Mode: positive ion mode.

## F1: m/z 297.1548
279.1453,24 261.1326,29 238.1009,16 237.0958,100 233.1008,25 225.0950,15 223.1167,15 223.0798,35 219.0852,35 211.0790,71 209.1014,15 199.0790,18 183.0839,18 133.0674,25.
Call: Reads as metal adduct ion. Retention 3.6 min.

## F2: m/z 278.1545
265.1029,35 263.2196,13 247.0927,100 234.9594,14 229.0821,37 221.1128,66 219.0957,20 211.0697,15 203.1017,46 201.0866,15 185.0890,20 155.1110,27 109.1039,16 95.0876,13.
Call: Fragments with one fitting formula: 95.0876 C7H11+. Retention 4.2 min.

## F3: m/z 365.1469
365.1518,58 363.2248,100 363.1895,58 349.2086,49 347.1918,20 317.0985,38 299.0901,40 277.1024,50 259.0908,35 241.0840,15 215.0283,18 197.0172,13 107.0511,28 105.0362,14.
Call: Tentative composition C19H22N2NaO4+. This ion alone may not settle the call. Retention 3.9 min.

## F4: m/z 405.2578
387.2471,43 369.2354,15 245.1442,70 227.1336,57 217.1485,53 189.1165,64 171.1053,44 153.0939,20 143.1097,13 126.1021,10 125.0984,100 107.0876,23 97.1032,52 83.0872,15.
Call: Mass differences fit H2O to 387.2471, 2 H2O to 369.2354. Fragments with one fitting formula: 97.1032 C7H13+, 83.0872 C6H11+. Retention 4.7 min.

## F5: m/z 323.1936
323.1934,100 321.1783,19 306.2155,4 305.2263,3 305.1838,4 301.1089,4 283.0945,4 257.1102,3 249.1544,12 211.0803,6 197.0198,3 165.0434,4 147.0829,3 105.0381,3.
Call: Mass differences fit H2O to 305.1838. Retention 4.1 min.

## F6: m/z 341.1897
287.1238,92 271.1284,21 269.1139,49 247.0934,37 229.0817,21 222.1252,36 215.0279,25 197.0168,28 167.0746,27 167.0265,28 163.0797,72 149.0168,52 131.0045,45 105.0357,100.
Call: Not annotated. Retention 4.5 min.

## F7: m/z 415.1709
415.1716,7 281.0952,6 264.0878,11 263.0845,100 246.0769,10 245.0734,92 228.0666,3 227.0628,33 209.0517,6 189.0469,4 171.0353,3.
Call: Formula candidates: C22H27N2O4S+, score 0.18. Retention 3.5 min.

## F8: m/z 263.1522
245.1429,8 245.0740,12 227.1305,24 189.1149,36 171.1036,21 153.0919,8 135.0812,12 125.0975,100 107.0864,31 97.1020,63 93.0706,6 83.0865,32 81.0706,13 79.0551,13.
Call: Mass differences fit 2 H2O to 227.1305, C6H12O6 to 83.0865. Tentatively the lipid MG 9:1;O2 (C12H22O6, [M+H]+). A better scan would help confirm this. Retention 3.4 min.

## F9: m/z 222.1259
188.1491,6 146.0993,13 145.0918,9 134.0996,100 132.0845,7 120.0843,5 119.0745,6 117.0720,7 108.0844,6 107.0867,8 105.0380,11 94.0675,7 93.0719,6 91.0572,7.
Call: Fragments with one fitting formula: 107.0867 C8H11+, 93.0719 C7H9+. Retention 4.5 min.

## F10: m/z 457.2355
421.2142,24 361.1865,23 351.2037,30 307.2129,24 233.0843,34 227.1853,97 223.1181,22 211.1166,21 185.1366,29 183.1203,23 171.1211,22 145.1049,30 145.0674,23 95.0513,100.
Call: Mass differences fit 2 H2O to 421.2142. Retention 4.3 min.

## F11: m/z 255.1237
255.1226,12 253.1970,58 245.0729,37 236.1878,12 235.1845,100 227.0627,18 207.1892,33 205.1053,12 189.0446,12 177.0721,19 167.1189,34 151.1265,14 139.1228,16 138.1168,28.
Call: Tentative composition C13H19O5+. A better scan would help confirm this. Some main peaks are unassigned, so the spectrum may be mixed. Retention 3.5 min.

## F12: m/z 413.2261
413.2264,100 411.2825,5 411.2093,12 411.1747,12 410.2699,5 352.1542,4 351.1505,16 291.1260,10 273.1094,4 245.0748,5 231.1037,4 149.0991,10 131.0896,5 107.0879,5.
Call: Unassigned. Retention 4.4 min.

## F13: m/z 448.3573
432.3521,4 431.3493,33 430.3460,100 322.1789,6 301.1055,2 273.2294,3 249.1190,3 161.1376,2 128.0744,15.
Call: Mass differences fit H2O to 430.3460. Tentative composition C26H46N3O3+. A better scan would help confirm this. Retention 4.1 min.

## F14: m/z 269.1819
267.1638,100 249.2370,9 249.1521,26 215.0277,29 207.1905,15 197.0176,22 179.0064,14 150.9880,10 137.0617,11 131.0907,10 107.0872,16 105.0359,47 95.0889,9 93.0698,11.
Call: Fragments with one fitting formula: 107.0872 C8H11+. Retention 4.5 min.

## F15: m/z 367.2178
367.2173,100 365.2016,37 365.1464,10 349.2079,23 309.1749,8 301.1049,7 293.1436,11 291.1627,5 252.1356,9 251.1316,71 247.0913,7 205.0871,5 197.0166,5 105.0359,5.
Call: Mass differences fit H2O to 349.2079. Formula candidates: C16H36N2O3PS+, score 0.13. Retention 3.8 min.

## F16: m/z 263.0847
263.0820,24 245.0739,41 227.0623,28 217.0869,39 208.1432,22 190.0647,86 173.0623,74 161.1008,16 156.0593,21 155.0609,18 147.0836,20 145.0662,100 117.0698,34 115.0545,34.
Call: Mass differences fit H2O to 245.0739, 2 H2O to 227.0623. Formula candidates: C13H12FN2O3+, score 0.29. Retention 3.5 min.

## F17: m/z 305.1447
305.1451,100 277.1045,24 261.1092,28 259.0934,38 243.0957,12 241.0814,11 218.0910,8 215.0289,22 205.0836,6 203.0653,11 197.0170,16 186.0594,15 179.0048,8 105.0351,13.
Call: Tentative composition C14H22N2NaO4+. This ion alone may not settle the call. Retention 4.0 min.

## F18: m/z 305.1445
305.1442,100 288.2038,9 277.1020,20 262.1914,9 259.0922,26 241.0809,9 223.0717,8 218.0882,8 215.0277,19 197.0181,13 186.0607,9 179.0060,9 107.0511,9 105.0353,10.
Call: Tentative composition C14H22N2NaO4+. This ion alone may not settle the call. Retention 3.9 min.

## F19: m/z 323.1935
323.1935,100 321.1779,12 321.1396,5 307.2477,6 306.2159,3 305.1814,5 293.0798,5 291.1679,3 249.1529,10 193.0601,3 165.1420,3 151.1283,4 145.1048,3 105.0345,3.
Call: Mass differences fit H2O to 305.1814, CH4O to 291.1679. Retention 4.1 min.

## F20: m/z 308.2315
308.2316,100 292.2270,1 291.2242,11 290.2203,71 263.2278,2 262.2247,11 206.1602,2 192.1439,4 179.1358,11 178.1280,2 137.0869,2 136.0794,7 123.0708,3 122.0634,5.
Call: Mass differences fit H2O to 290.2203, CH2O2 to 262.2247. Formula candidates: C17H30N3O2+, score 0.40. Retention 4.2 min.

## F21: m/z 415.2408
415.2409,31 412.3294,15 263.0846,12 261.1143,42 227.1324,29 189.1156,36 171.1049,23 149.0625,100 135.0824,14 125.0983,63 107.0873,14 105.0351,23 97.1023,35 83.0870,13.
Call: Fragments with one fitting formula: 107.0873 C8H11+, 97.1023 C7H13+, 83.0870 C6H11+. Retention 4.8 min.

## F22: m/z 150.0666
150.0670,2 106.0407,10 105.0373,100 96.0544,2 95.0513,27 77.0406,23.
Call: C7H8N3O+; most likely C7H7N3O as [M+H]+. No structure assigned. Some main peaks are unassigned, so the spectrum may be mixed. Retention 3.7 min.

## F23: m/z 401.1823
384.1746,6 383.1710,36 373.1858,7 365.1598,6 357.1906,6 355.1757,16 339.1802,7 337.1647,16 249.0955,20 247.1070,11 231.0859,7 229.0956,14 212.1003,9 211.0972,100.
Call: Mass differences fit H2O to 383.1710, CH2O2 to 355.1757, CH2O2 + H2O to 337.1647. Retention 3.5 min.

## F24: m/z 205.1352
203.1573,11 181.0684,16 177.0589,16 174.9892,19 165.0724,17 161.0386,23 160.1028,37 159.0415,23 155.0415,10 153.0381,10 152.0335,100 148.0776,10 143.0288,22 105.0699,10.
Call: No confident match or formula. Retention 3.6 min.

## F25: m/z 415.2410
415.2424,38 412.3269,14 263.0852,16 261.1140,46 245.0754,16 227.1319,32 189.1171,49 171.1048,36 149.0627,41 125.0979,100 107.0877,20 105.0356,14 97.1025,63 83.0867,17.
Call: Fragments with one fitting formula: 125.0979 C8H13O+, 97.1025 C7H13+, 83.0867 C6H11+. Retention 4.8 min.

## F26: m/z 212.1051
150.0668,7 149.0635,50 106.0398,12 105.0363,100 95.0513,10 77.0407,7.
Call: Formula candidates: C6H18N3O3S+, score 0.12. Retention 3.7 min.

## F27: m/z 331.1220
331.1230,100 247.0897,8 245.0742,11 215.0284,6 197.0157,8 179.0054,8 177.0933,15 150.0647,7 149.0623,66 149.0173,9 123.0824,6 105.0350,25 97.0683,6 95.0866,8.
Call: Fragments with one fitting formula: 123.0824 C8H11O+, 95.0866 C7H11+. Formula candidates: C16H19N4O2S+, score 0.41. Retention 4.8 min.

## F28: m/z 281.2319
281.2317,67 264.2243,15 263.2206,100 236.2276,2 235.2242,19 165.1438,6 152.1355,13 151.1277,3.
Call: Mass differences fit H2O to 263.2206, CH2O2 to 235.2242. Formula candidates: C15H29N4O+, score 0.13. Retention 4.1 min.

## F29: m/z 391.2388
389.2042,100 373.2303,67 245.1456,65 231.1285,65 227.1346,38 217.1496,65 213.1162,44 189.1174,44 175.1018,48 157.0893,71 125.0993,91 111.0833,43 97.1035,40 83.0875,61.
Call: Mass differences fit H2O to 373.2303. Fragments with one fitting formula: 83.0875 C6H11+. Retention 4.4 min.

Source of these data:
Sample origin: Homo sapiens
Instrument: impact
Study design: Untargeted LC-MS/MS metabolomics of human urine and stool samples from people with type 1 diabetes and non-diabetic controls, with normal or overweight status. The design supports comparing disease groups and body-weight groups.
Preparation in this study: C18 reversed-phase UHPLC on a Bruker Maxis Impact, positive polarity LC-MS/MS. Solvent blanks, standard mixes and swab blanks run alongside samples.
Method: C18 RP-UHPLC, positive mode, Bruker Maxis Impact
Material: Stool
Study: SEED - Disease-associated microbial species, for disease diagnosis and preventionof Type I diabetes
